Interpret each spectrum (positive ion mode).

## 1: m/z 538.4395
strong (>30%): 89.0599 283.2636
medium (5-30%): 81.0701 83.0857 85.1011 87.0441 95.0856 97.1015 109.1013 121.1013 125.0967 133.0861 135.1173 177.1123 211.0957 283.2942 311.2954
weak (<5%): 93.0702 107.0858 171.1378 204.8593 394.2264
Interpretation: Low-mass fragments fit 135.1173 C10H15+, 109.1013 C8H13+, 97.1015 C7H13+, 95.0856 C7H11+, 89.0599 C4H9O2+, 87.0441 C4H7O2+, 85.1011 C6H13+, 83.0857 C6H11+, 81.0701 C6H9+. Elutes at 456 s.

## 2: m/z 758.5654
strong (>30%): 283.2637 [C18H35O2+]
medium (5-30%): 81.0702 [C6H9+] 83.0857 [C6H11+] 89.0598 [C4H9O2+] 95.0857 [C7H11+] 109.1011 [C8H13+] 125.0965 133.0861 269.2484 [C17H33O2+]
weak (<5%): 97.0651 107.0855 [C8H11+] 109.0649 [C7H9O+] 111.0801 115.0757 121.1014 123.0807 149.0966 [C10H13O+] 153.0915 155.1071 548.2390 641.1737 739.6984
Interpretation: C38H80NO13+; most likely C38H76O13 as [M+NH4]+. No structure assigned. This scan alone may not settle the call. (p = 0.71). Elutes at 448 s.
Structure candidates for C38H76O13 [M+NH4]+, most likely first: 0.40 CCCCCCCCCCCCCCCCOCCOCCOCCOCCOCCOCCOCCOCCOCCOCCOCC(=O)O; 0.60 none of these

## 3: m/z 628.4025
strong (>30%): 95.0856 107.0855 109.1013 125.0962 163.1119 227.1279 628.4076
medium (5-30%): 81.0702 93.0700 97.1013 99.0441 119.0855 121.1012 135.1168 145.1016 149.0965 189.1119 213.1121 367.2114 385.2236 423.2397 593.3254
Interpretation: Low-mass fragments fit 163.1119 C11H15O+, 149.0965 C10H13O+, 145.1016 C11H13+, 135.1168 C10H15+, 119.0855 C9H11+, 109.1013 C8H13+, 107.0855 C8H11+, 99.0441 C5H7O2+, 97.1013 C7H13+, 95.0856 C7H11+, 93.0700 C7H9+, 81.0702 C6H9+. Elutes at 344 s.

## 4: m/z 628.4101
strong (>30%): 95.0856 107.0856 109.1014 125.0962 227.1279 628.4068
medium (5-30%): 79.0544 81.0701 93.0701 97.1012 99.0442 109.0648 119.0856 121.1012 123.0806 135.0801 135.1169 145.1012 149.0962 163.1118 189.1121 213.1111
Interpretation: Low-mass fragments fit 163.1118 C11H15O+, 149.0962 C10H13O+, 145.1012 C11H13+, 135.1169 C10H15+, 119.0856 C9H11+, 109.1014 C8H13+, 109.0648 C7H9O+, 107.0856 C8H11+, 99.0442 C5H7O2+, 97.1012 C7H13+, 95.0856 C7H11+, 93.0701 C7H9+, 81.0701 C6H9+, 79.0544 C6H7+. Ranked ion formulas (unconfirmed): C39H54N3O4+ (score 0.11, explains 100%). Elutes at 344 s.

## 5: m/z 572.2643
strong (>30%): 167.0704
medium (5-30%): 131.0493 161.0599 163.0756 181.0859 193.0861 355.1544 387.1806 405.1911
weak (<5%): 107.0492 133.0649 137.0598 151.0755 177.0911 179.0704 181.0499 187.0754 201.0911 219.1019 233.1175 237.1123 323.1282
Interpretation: Ranked ion formulas (unconfirmed): C34H38NO7+ (score 0.41, explains 100%); C27H43NO10P+ (score 0.11, explains 100%). Elutes at 180 s.

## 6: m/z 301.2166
strong (>30%): 205.1226 [C13H17O2+ loss of C7H12] 219.1383 [C14H19O2+ loss of C6H10] 231.1383 [C15H19O2+ loss of C5H10]
medium (5-30%): 148.0519 163.0755 [C10H11O2+] 177.0911 [C11H13O2+] 217.1226 [C14H17O2+ loss of C6H12] 245.1540 [C16H21O2+ loss of C4H8] 259.1695 [C17H23O2+ loss of C3H6] 301.2166 [C20H29O2+ (precursor)]
weak (<5%): 83.0857 131.0493 157.0652 162.0677 185.0964 189.0912 [C12H13O2+] 191.1069 193.1225 203.1067 227.1434 244.1460 269.1901
Interpretation: Tentative composition C20H29O2+. (p = 0.73). Elutes at 379 s.

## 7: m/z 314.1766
strong (>30%): 269.2672 272.1649 [C17H22NO2+ loss of C2H2O] 297.1483 [C19H21O3+ loss of NH3]
medium (5-30%): 81.0700 [C6H9+] 86.0968 [C5H12N+] 95.0855 [C7H11+] 119.0858 [C9H11+] 131.0490 [C9H7O+] 155.1067 [C9H15O2+] 178.0862 [C10H12NO2+] 220.1332 [C13H18NO2+ loss of C6H6O] 230.1171 [C14H16NO2+ loss of C5H8O] 234.1480 [C14H20NO2+ loss of C5H4O] 244.1328 [C15H18NO2+ loss of C4H6O] 245.1410 246.1495 [C15H20NO2+ loss of C4H4O] 258.1494 [C16H20NO2+ loss of C3H4O] 266.2479 268.2626 269.1532 [C18H21O2+ loss of CH3NO] 271.1567 [C17H21NO2+•] 314.1771 [C19H24NO3+ (precursor)]
Interpretation: Tentative composition C19H24NO3+. This scan alone may not settle the call. (p = 0.57). Elutes at 323 s.

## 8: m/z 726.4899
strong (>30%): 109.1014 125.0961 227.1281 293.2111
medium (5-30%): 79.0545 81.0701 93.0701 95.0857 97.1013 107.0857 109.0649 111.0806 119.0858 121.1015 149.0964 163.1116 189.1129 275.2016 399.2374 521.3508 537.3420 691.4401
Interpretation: Low-mass fragments fit 149.0964 C10H13O+, 119.0858 C9H11+, 111.0806 C7H11O+, 109.1014 C8H13+, 109.0649 C7H9O+, 107.0857 C8H11+, 97.1013 C7H13+, 95.0857 C7H11+, 93.0701 C7H9+, 81.0701 C6H9+, 79.0545 C6H7+. Ranked ion formulas (unconfirmed): C38H68N3O10+ (score 0.40, explains 95%). Elutes at 424 s.

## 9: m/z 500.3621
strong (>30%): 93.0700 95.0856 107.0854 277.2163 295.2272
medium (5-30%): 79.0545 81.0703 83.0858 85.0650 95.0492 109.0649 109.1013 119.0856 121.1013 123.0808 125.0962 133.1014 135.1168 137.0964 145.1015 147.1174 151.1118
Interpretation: Low-mass fragments fit 151.1118 C10H15O+, 147.1174 C11H15+, 145.1015 C11H13+, 137.0964 C9H13O+, 135.1168 C10H15+, 119.0856 C9H11+, 109.1013 C8H13+, 109.0649 C7H9O+, 107.0854 C8H11+, 95.0856 C7H11+, 95.0492 C6H7O+, 93.0700 C7H9+, 85.0650 C5H9O+, 83.0858 C6H11+, 81.0703 C6H9+, 79.0545 C6H7+. Elutes at 384 s.

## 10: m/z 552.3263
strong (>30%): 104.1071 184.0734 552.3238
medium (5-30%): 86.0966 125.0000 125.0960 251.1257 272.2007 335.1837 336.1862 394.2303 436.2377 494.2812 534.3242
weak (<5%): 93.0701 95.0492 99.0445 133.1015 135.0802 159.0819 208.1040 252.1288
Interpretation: Low-mass fragments fit 104.1071 C5H14NO+, 86.0966 C5H12N+. Elutes at 256 s.

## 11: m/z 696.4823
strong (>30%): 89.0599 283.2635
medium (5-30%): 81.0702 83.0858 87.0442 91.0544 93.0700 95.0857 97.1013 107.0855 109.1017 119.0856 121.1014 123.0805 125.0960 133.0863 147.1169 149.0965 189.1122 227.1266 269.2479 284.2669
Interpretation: Low-mass fragments fit 149.0965 C10H13O+, 147.1169 C11H15+, 119.0856 C9H11+, 109.1017 C8H13+, 107.0855 C8H11+, 97.1013 C7H13+, 95.0857 C7H11+, 93.0700 C7H9+, 91.0544 C7H7+, 89.0599 C4H9O2+, 87.0442 C4H7O2+, 83.0858 C6H11+, 81.0702 C6H9+. Ranked ion formulas (unconfirmed): C37H66N3O9+ (score 0.09, explains 96%). Elutes at 428 s.

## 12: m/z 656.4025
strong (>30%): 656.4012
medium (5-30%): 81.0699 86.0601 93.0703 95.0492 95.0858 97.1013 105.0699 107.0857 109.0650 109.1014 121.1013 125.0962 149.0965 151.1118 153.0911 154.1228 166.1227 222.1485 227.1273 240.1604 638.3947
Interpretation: Ranked ion formulas (unconfirmed): C34H58NO11+ (score 0.84, explains 95%). Assuming C34H58NO11+: fragments: 240.1604 C13H22NO3+, 227.1273 C12H19O4+, 222.1485 C13H20NO2+, 166.1227 C10H16NO+, 154.1228 C9H16NO+, 153.0911 C9H13O2+, 151.1118 C10H15O+, 149.0965 C10H13O+, 109.1014 C8H13+, 109.0650 C7H9O+, 107.0857 C8H11+, 105.0699 C8H9+, 97.1013 C7H13+, 95.0858 C7H11+, 95.0492 C6H7O+, 93.0703 C7H9+, 86.0601 C4H8NO+, 81.0699 C6H9+. Elutes at 349 s.

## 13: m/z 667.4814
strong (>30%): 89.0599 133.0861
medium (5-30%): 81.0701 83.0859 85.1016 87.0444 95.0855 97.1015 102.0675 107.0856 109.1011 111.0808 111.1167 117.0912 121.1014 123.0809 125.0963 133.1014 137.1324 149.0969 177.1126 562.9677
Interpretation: Low-mass fragments fit 149.0969 C10H13O+, 137.1324 C10H17+, 117.0912 C6H13O2+, 111.1167 C8H15+, 111.0808 C7H11O+, 109.1011 C8H13+, 107.0856 C8H11+, 97.1015 C7H13+, 95.0855 C7H11+, 89.0599 C4H9O2+, 87.0444 C4H7O2+, 85.1016 C6H13+, 83.0859 C6H11+, 81.0701 C6H9+. Ranked ion formulas (unconfirmed): C38H67O9+ (score 0.22, explains 100%). Elutes at 449 s.

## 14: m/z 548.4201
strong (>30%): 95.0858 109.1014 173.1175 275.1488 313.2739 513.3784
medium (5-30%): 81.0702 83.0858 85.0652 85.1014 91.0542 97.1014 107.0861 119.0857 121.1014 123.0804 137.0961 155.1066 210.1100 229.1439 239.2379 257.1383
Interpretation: Low-mass fragments fit 173.1175 C9H17O3+, 119.0857 C9H11+, 109.1014 C8H13+, 107.0861 C8H11+, 97.1014 C7H13+, 95.0858 C7H11+, 91.0542 C7H7+, 85.1014 C6H13+, 85.0652 C5H9O+, 83.0858 C6H11+, 81.0702 C6H9+. Elutes at 451 s.

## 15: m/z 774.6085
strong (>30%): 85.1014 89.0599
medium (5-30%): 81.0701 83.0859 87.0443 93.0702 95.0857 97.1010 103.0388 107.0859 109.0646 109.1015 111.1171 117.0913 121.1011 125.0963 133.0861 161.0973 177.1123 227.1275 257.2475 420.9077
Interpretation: Low-mass fragments fit 117.0913 C6H13O2+, 111.1171 C8H15+, 109.1015 C8H13+, 107.0859 C8H11+, 103.0388 C4H7O3+, 97.1010 C7H13+, 95.0857 C7H11+, 93.0702 C7H9+, 89.0599 C4H9O2+, 87.0443 C4H7O2+, 85.1014 C6H13+, 83.0859 C6H11+, 81.0701 C6H9+. Elutes at 429 s.

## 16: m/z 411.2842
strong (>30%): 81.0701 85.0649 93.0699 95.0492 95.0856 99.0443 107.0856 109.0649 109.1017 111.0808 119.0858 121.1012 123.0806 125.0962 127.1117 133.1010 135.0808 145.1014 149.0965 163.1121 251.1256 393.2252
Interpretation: Low-mass fragments fit 163.1121 C11H15O+, 149.0965 C10H13O+, 145.1014 C11H13+, 119.0858 C9H11+, 111.0808 C7H11O+, 109.1017 C8H13+, 109.0649 C7H9O+, 107.0856 C8H11+, 99.0443 C5H7O2+, 95.0856 C7H11+, 95.0492 C6H7O+, 93.0699 C7H9+, 85.0649 C5H9O+, 81.0701 C6H9+. Ranked ion formulas (unconfirmed): C22H39N2O5+ (score 0.13, explains 91%). Elutes at 224 s.

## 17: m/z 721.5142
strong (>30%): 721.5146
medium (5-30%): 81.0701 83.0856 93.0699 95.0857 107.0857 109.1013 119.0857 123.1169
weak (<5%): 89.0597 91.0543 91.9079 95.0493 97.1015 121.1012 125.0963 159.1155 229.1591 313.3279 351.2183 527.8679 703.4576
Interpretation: Low-mass fragments fit 123.1169 C9H15+, 119.0857 C9H11+, 109.1013 C8H13+, 107.0857 C8H11+, 97.1015 C7H13+, 95.0857 C7H11+, 95.0493 C6H7O+, 93.0699 C7H9+, 91.0543 C7H7+, 89.0597 C4H9O2+, 83.0856 C6H11+, 81.0701 C6H9+. Elutes at 431 s.

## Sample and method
Source given for the study: Homo sapiens
Acquired on: Q Exactive
Material: surface swab
Setting: house
Extract: ethanol
Project: Homechem LCMS data
